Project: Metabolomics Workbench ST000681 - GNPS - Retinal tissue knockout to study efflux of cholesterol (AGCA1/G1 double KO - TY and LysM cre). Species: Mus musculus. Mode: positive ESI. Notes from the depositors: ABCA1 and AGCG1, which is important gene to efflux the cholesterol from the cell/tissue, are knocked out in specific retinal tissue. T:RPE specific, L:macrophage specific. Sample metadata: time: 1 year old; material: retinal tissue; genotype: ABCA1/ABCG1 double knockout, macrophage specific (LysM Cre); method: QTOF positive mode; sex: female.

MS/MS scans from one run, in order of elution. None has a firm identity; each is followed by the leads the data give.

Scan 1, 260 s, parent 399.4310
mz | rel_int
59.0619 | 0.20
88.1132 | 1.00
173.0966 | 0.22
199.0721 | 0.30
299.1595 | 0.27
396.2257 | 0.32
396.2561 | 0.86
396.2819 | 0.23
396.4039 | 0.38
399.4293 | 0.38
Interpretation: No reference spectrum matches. Formula: undetermined. Fragments with one fitting formula: 88.1132 C5H14N+.

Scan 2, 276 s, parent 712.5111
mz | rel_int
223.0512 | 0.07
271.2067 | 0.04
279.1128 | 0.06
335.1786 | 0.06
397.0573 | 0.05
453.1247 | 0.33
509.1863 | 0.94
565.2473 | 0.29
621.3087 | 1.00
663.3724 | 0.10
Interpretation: Best ion formula, uncertain: C36H75NO10P+. Much of the strong signal is not assigned to this ion.

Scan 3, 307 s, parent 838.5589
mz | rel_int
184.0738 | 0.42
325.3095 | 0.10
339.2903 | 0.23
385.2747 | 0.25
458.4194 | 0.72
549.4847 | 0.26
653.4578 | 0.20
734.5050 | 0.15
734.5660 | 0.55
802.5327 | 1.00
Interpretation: Best ion formula, uncertain: C46H81NO10P+. Class: Glycerophospholipids.

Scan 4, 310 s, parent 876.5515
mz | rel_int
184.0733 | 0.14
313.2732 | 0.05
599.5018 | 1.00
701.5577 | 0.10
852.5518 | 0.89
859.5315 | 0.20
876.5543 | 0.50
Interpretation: Best ion formula, uncertain: C45H83NO13P+. This scan alone may not settle the call.

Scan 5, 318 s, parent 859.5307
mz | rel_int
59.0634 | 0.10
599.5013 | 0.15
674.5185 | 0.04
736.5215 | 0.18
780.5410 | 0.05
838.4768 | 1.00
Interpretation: Best ion formula, uncertain: C45H80O13P+. This ion alone may not settle the call.

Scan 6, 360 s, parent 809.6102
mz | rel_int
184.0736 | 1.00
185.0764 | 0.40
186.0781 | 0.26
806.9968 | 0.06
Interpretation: Best ion formula, uncertain: C44H87N2NaO7P+. This ion alone may not settle the call.

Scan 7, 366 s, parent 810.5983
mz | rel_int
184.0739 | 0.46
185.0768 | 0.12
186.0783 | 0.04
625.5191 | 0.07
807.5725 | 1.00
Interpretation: Best ion formula, uncertain: C46H85NO8P+. The call may need more than this one scan.

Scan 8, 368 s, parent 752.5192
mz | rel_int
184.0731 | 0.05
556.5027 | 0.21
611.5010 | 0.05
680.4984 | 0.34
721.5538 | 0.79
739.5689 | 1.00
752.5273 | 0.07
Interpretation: Best ion formula, uncertain: C42H75NO8P+.

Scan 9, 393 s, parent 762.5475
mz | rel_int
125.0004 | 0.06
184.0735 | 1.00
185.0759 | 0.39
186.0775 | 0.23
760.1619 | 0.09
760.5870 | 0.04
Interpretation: Best ion formula, uncertain: C44H77NO7P+. Class: Glycerophospholipids.

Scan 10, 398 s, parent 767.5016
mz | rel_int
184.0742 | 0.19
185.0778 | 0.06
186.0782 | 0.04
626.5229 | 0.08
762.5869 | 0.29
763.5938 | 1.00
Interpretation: Best ion formula, uncertain: C44H73NaO7P+. This ion alone may not settle the call. Much of the strong signal is not assigned to this ion.

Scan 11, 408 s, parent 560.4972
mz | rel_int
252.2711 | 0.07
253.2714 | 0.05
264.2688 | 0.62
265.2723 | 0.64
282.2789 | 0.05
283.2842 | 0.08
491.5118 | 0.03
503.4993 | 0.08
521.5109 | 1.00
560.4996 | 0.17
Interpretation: The ion is C34H67NNaO3+. This ion alone may not settle the call.

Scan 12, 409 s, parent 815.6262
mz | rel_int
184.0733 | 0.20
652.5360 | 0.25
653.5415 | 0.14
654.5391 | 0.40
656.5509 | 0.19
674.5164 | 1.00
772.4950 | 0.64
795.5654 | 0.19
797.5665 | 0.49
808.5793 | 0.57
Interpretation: Best ion formula, uncertain: C45H88N2O8P+.

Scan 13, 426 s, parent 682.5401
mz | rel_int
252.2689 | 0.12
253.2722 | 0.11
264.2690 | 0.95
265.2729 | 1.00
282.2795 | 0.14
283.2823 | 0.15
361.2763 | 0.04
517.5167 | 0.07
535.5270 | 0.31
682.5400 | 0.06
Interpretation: Peaks explained: 282.2795 C18H36NO+, 264.2690 C18H34N+, 252.2689 C17H34N+. Best ion formula, uncertain: C40H76NO5S+.
Structure candidates for C40H75NO5S [M+H]+, most likely first: CCCCCC=CCC=CCCCCCCCCCCCC(=O)NC(CS(=O)(=O)O)C(O)C=CCCCCCCCCCCCCC, p=16% | other, p=84%

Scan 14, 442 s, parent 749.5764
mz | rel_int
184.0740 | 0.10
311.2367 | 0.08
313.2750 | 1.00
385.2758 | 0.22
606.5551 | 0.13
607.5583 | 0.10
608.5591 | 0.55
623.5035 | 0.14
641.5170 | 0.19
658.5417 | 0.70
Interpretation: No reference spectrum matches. Formula candidates: C40H82N2O8P+ (score 0.13, explains 94%). Losses from the precursor: C2H8NO4P to 608.5591.

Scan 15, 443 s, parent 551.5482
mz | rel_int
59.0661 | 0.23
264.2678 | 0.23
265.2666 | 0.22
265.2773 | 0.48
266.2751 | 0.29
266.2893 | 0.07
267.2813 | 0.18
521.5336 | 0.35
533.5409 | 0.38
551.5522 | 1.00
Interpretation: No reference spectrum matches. Formula candidates: C35H71N2O2+ (score 0.61, explains 60%). If right, neutral C35H70N2O2, [M+H]+. If C35H71N2O2+: fragments: 533.5409 C35H69N2O+, 267.2813 C17H35N2+, 264.2678 C18H34N+. Losses from the precursor: H2O to 533.5409.
